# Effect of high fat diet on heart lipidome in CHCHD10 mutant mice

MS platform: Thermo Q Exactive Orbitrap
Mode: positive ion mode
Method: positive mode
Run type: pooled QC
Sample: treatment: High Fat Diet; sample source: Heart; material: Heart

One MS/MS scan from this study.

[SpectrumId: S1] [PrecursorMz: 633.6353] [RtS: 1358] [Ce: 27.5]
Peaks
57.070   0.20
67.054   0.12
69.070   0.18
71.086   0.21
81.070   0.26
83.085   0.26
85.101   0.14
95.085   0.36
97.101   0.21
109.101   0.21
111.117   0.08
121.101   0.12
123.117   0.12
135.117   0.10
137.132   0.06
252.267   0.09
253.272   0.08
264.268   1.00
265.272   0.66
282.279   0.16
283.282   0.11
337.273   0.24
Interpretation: Probably Cer 42:1;O2, C42H83NO3, as [M+H-H2O]+. The selected precursor is its M+1 isotope peak. The spectrum may be mixed.
